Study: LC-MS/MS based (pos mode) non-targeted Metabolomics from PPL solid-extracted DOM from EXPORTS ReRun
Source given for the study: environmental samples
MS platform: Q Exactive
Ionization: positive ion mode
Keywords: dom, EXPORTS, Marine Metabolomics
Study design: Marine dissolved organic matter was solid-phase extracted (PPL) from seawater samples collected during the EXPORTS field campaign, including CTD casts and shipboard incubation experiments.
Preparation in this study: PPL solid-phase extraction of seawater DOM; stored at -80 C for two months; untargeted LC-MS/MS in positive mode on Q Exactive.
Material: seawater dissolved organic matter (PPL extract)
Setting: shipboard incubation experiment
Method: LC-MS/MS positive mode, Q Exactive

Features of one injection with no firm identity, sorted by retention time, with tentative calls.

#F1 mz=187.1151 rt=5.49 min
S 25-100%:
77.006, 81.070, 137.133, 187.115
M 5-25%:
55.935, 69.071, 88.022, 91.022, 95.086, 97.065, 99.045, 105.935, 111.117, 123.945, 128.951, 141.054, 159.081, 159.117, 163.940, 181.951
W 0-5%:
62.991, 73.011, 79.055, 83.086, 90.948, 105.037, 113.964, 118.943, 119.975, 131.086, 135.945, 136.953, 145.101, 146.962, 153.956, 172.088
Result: C10H19OS+; most likely C10H18OS as [M+H]+. No structure assigned. (p = 0.74).
Candidates for C10H18OS [M+H]+, with the chance of each: 2-hydroxysulfanyl-1,7,7-trimethylbicyclo[2.2.1]heptane, CC1(C)C2CCC1(C)C(SO)C2 (17%); other (83%)
Peak assignments: 62.991 CH3OS+; 69.071 C5H9+; 73.011 C3H5S+; 77.006 C2H5OS+; 79.055 C6H7+; 81.070 C6H9+; 83.086 C6H11+; 91.022 C3H7OS+ (C7H12 lost); 95.086 C7H11+ (C3H8OS lost); 97.065 C6H9O+ (C4H10S lost); 105.037 C4H9OS+ (C6H10 lost); 111.117 C8H15+ (C2H4OS lost); 137.133 C10H17+ (H2OS lost); 187.115 C10H19OS+ precursor

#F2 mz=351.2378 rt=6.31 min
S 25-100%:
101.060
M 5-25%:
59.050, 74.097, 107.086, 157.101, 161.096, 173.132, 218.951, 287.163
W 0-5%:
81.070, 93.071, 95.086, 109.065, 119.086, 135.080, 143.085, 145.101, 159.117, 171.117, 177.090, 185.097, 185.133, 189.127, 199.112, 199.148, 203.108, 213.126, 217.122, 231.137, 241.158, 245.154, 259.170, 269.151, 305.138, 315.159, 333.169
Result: Ion formula probably C17H35O7+. (p = 0.63).
Peak assignments: 59.050 C3H7O+; 101.060 C5H9O2+; 107.086 C8H11+; 157.101 C12H13+; 159.117 C12H15+; 161.096 C11H13O+

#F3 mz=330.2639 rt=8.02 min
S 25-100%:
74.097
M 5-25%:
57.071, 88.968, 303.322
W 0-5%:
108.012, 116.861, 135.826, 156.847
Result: By mass alone: 74.097 C4H12N+. Tentative formulas, best first: C18H36NO4+ 0.47.

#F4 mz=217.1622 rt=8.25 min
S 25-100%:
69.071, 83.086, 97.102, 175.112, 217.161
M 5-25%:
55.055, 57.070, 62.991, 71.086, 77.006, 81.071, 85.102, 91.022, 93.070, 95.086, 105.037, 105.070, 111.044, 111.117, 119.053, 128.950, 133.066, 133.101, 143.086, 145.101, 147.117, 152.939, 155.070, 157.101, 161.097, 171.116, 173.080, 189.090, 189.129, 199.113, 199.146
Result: Ion formula probably C12H25OS+. (p = 0.82).
Peak assignments: 55.055 C4H7+; 57.070 C4H9+; 62.991 CH3OS+; 69.071 C5H9+; 71.086 C5H11+; 77.006 C2H5OS+; 81.071 C6H9+; 83.086 C6H11+; 85.102 C6H13+; 91.022 C3H7OS+; 93.070 C7H9+; 95.086 C7H11+; 97.102 C7H13+; 105.037 C4H9OS+; 111.117 C8H15+; 119.053 C5H11OS+ (C7H14 lost); 217.161 C12H25OS+ precursor

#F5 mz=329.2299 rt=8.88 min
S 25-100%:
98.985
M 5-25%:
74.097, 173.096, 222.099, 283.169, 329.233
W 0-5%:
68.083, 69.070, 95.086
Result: Ion formula C16H34NaO5+; adduct and structure open. This ion alone may not settle the call.

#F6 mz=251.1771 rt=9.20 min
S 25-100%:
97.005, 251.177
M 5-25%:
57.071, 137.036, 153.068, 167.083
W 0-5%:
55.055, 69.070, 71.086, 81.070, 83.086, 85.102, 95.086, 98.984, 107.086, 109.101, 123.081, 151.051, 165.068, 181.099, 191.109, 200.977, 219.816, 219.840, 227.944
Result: Ion formula probably C12H28O3P+. Class: Organic phosphonic acids and derivatives. (p = 0.65).
Peak assignments: 55.055 C4H7+; 57.071 C4H9+; 69.070 C5H9+; 71.086 C5H11+; 81.070 C6H9+; 85.102 C6H13+; 95.086 C7H11+; 97.005 CH6O3P+; 109.101 C8H13+; 137.036 C4H10O3P+; 153.068 C5H14O3P+ (C7H14 lost); 167.083 C6H16O3P+ (C6H12 lost); 181.099 C7H18O3P+ (C5H10 lost); 251.177 C12H28O3P+ precursor

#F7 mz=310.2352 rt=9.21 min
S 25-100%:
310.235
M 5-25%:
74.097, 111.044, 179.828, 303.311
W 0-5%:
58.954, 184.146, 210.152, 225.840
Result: Ion formula C16H33NNaO3+; adduct and structure open. This ion alone may not settle the call.

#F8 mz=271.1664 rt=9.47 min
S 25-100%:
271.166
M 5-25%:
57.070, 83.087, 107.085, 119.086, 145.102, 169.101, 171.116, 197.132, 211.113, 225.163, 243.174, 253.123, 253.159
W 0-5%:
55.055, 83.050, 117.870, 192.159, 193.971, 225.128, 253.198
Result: Ion formula probably C16H24NaO2+. This ion alone may not settle the call.

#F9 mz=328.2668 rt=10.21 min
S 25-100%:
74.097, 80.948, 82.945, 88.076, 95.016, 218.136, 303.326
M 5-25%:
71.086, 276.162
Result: By mass alone: 88.076 C4H10NO+, 74.097 C4H12N+, 71.086 C5H11+.

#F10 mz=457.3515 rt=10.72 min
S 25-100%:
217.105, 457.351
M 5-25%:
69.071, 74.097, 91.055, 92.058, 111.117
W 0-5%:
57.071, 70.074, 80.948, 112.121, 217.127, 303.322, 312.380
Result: Ion formula probably C24H50NaO6+. This scan alone may not settle the call. (p = 0.66).
Peak assignments: 57.071 C4H9+; 69.071 C5H9+; 91.055 C7H7+; 111.117 C8H15+; 217.105 C8H18NaO5+; 457.351 C24H50NaO6+ precursor

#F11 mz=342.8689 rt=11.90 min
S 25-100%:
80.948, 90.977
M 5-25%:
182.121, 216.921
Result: Reads as inorganic or metal-containing ion. (p = 0.80)

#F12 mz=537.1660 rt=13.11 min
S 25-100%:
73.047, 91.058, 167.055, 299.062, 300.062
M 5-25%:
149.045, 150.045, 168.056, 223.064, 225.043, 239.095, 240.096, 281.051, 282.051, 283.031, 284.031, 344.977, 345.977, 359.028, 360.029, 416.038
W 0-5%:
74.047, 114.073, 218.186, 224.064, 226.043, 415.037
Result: Reads as siloxane background ion. (p = 0.95)
